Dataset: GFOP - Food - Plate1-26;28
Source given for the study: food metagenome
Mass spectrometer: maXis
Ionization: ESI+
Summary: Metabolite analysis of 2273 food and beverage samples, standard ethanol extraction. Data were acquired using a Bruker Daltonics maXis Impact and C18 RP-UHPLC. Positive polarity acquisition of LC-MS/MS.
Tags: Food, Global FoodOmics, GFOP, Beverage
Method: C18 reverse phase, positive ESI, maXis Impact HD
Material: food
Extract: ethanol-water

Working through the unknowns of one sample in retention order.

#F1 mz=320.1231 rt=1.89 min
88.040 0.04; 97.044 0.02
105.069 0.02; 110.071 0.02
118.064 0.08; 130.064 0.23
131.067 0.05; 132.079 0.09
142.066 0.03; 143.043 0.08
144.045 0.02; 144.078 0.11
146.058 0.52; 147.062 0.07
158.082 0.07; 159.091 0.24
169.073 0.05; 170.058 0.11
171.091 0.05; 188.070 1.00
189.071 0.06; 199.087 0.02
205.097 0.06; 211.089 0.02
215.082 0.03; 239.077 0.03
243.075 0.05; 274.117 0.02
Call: [M+H]+ of C15H17N3O5; a weak lead is aspartyltryptophan, NC(CC(=O)O)C(=O)NC(Cc1c[nH]c2ccccc12)C(=O)O or something close to it. Class: Carboxylic acids and derivatives.
Fragment ions: 243.075 C13H11N2O3+; 205.097 C11H13N2O2+; 188.070 C11H10NO2+; 171.091 C11H11N2+; 170.058 C11H8NO+; 159.091 C10H11N2+; 146.058 C9H8NO+; 144.078 C10H10N+; 143.043 C5H7N2O3+; 132.079 C9H10N+; 130.064 C9H8N+; 118.064 C8H8N+
Structure candidates for C15H17N3O5 [M+H]+, most likely first: 62% aspartyltryptophan, NC(CC(=O)O)C(=O)NC(Cc1c[nH]c2ccccc12)C(=O)O; 4% NC(CC(=O)NC(Cc1c[nH]c2ccccc12)C(=O)O)C(=O)O; 34% other

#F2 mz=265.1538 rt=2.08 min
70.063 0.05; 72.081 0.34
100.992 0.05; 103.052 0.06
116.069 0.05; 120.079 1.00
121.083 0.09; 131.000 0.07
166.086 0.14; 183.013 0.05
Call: Likely formula C14H20N2O3 ([M+H]+, ion C14H21N2O3+). Class: Carboxylic acids and derivatives.
Fragment ions: 166.086 C9H12NO2+; 120.079 C8H10N+; 116.069 C5H10NO2+; 103.052 C8H7+; 72.081 C4H10N+; 70.063 C4H8N+
Structure candidates for C14H20N2O3 [M+H]+, most likely first: 10% Valylphenylalanine, CC(C)C(N)C(=O)NC(Cc1ccccc1)C(=O)O; 90% other

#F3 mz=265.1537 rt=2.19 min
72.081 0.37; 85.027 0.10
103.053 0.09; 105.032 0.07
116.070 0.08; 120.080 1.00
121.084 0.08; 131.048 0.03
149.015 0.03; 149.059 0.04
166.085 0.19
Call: Likely formula C14H20N2O3 ([M+H]+, ion C14H21N2O3+). Class: Carboxylic acids and derivatives.
Fragment ions: 166.085 C9H12NO2+; 120.080 C8H10N+; 116.070 C5H10NO2+; 105.032 C7H5O+; 103.053 C8H7+; 85.027 C4H5O2+; 72.081 C4H10N+
Structure candidates for C14H20N2O3 [M+H]+, most likely first: 10% Valylphenylalanine, CC(C)C(N)C(=O)NC(Cc1ccccc1)C(=O)O; 90% other

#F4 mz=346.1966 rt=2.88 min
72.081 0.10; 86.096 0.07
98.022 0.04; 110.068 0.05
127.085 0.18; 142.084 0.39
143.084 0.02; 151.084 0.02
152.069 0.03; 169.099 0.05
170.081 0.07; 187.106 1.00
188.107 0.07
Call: [M+H]+ of C15H27N3O6; a weak lead is Asp-Val-Leu, CC(C)CC(NC(=O)C(NC(=O)C(N)CC(=O)O)C(C)C)C(=O)O or something close to it. Class: Polypeptides.
Fragment ions: 187.106 C8H15N2O3+; 170.081 C8H12NO3+; 169.099 C13H13+; 142.084 C7H12NO2+; 127.085 C6H11N2O+; 86.096 C5H12N+; 72.081 C4H10N+
Structure candidates for C15H27N3O6 [M+H]+, most likely first: 15% Asp-Val-Leu, CC(C)CC(NC(=O)C(NC(=O)C(N)CC(=O)O)C(C)C)C(=O)O; 8% Asp-Val-Ile, CCC(C)C(NC(=O)C(NC(=O)C(N)CC(=O)O)C(C)C)C(=O)O; 77% other

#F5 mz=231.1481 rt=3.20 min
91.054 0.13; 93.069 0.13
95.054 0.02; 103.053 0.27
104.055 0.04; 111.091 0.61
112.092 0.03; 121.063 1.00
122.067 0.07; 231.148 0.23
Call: Candidate ion formulas, none certain: C14H19N2O+ (80% of fragment height). If right, neutral C14H18N2O, [M+H]+. If C14H19N2O+: main product ions: 121.063 C8H9O+, 111.091 C6H11N2+, 103.053 C8H7+, 93.069 C7H9+, 91.054 C7H7+.

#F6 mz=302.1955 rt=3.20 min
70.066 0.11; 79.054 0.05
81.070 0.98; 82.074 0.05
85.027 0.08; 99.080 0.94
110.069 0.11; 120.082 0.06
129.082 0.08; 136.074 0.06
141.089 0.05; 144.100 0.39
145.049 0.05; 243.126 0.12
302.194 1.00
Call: Best ion formula, uncertain: C15H28NO5+.
Fragment ions: 302.194 precursor; 145.049 C6H9O4+; 144.100 C7H14NO2+; 141.089 C8H13O2+; 136.074 C8H10NO+; 99.080 C6H11O+; 85.027 C4H5O2+; 81.070 C6H9+; 79.054 C6H7+; 70.066 C4H8N+

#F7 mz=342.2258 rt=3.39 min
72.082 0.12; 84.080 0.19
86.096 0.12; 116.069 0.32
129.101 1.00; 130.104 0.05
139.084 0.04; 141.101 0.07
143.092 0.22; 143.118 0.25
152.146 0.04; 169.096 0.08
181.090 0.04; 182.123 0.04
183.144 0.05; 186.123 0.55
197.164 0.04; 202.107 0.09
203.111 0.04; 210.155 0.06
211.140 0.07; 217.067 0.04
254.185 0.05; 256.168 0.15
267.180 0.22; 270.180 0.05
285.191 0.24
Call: Low-mass fragments fit 116.069 C5H10NO2+, 86.096 C5H12N+, 84.080 C5H10N+, 72.082 C4H10N+.

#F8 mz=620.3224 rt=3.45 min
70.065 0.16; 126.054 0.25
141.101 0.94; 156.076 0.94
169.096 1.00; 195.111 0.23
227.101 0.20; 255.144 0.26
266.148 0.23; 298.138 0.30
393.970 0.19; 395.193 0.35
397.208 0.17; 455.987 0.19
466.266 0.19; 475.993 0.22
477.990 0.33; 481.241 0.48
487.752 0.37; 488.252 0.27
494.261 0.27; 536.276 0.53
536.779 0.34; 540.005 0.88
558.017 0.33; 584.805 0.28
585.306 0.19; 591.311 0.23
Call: Best ion formula, uncertain: C25H46N7O11+. Another ion of the same compound would help confirm this.
Fragment ions: 494.261 C23H36N5O7+; 466.266 C22H36N5O6+; 266.148 C13H20N3O3+; 195.111 C10H15N2O2+; 169.096 C8H13N2O2+; 156.076 C6H10N3O2+; 141.101 C7H13N2O+; 126.054 C6H8NO2+; 70.065 C4H8N+

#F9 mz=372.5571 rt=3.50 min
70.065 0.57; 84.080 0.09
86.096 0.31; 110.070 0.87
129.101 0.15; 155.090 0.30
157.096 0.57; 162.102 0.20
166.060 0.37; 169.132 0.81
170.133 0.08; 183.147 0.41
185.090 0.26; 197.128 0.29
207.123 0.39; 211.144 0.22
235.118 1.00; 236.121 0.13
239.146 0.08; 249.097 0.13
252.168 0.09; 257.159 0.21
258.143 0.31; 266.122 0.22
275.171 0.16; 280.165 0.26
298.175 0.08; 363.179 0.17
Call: Low-mass fragments fit 86.096 C5H12N+, 84.080 C5H10N+, 70.065 C4H8N+.

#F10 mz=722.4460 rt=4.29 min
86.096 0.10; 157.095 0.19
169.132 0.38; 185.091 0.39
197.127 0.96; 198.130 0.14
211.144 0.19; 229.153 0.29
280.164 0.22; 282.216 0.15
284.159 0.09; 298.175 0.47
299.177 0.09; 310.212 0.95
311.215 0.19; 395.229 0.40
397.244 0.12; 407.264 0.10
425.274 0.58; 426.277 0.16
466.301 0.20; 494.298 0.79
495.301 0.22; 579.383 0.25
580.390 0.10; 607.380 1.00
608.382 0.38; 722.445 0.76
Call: Likely formula C35H59N7O9 ([M+H]+, ion C35H60N7O9+). Class: Polypeptides.
Fragment ions: 722.445 precursor; 494.298 C24H40N5O6+; 282.216 C15H28N3O2+; 280.164 C14H22N3O3+; 229.153 C11H21N2O3+; 211.144 C11H19N2O2+; 197.127 C10H17N2O2+; 185.091 C8H13N2O3+; 169.132 C9H17N2O+; 86.096 C5H12N+

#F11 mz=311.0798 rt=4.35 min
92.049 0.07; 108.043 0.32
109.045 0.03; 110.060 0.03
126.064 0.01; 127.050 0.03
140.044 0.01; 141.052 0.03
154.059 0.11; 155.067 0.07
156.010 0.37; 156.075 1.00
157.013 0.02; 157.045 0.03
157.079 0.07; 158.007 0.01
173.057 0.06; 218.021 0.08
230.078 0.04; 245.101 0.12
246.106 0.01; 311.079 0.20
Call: [M+H]+ of C12H14N4O4S, probably Sulfadimethoxine, COc1cc(NS(=O)(=O)c2ccc(N)cc2)nc(OC)n1. Class: Benzene and substituted derivatives.
Fragment ions: 311.079 precursor; 245.101 C12H13N4O2+; 218.021 C6H8N3O4S+; 156.075 C6H10N3O2+; 156.010 C6H6NO2S+; 154.059 C6H8N3O2+; 108.043 C6H6NO+; 92.049 C6H6N+
Structure candidates for C12H14N4O4S [M+H]+, most likely first: 79% Sulfadimethoxine, COc1cc(NS(=O)(=O)c2ccc(N)cc2)nc(OC)n1; 9% sulphamoprine, COc1cc(OC)nc(NS(=O)(=O)c2ccc(N)cc2)n1; 5% Sulfadoxine, COc1ncnc(NS(=O)(=O)c2ccc(N)cc2)c1OC; 7% other

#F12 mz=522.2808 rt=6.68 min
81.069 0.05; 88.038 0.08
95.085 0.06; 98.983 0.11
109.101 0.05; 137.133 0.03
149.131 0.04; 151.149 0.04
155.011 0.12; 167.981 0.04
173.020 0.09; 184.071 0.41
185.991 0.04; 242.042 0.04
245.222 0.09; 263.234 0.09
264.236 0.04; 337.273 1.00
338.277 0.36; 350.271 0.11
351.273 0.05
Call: Probably LPS 18:2, C24H44NO9P, as [M+H]+.
Fragment ions: 337.273 C21H37O3+; 263.234 C18H31O+; 184.071 C5H15NO4P+; 173.020 C3H10O6P+; 109.101 C8H13+; 98.983 H4O4P+; 95.085 C7H11+; 88.038 C3H6NO2+; 81.069 C6H9+

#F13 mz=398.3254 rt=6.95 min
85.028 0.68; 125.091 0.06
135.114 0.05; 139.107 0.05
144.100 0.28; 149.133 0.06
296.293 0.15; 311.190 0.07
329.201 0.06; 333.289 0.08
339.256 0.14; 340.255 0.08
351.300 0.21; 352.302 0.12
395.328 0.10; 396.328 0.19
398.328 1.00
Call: Ion formula C23H44NO4+; adduct and structure open. Class: Fatty Acyls. A better scan would help confirm this.
Fragment ions: 398.328 precursor; 296.293 C19H38NO+; 149.133 C11H17+; 144.100 C7H14NO2+; 85.028 C4H5O2+

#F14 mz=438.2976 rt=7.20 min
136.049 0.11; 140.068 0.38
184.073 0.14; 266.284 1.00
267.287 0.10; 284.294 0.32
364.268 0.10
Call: Best ion formula, uncertain: C21H45NO6P+.
Fragment ions: 284.294 C18H38NO+; 266.284 C18H36N+; 140.068 C7H10NO2+

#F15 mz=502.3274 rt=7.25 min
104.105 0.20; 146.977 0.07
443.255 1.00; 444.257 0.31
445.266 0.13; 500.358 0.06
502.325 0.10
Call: Ion formula C24H50NNaO6P+; adduct and structure open. Another ion of the same compound would help confirm this.

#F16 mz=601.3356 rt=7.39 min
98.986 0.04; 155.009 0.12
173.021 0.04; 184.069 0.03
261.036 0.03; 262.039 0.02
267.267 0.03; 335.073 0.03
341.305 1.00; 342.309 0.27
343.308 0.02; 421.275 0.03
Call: Probably LPI 18:0, C27H53O12P, as [M+H]+.
Fragment ions: 341.305 C21H41O3+; 155.009 C3H8O5P+

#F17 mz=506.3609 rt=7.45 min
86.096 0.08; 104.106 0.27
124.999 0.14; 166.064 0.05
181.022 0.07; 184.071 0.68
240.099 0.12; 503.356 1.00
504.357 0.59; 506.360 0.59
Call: Ion formula C26H53NO6P+; adduct and structure open. A better scan would help confirm this.

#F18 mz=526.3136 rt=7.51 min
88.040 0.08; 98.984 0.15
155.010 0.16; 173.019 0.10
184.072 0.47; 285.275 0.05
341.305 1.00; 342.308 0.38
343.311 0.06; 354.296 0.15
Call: Tentatively the lipid LPS 18:0 (C24H48NO9P, [M+H]+).
Fragment ions: 354.296 C21H40NO3+; 341.305 C21H41O3+; 285.275 C18H37O2+; 184.072 C5H15NO4P+; 173.019 C3H10O6P+; 98.984 H4O4P+; 88.040 C3H6NO2+

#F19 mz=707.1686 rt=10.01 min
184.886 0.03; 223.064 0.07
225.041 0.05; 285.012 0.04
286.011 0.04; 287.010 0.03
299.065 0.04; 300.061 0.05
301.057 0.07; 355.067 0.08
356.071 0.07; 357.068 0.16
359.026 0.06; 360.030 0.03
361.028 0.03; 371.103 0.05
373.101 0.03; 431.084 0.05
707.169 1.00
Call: Reads as siloxane background ion. A better scan would help confirm this.
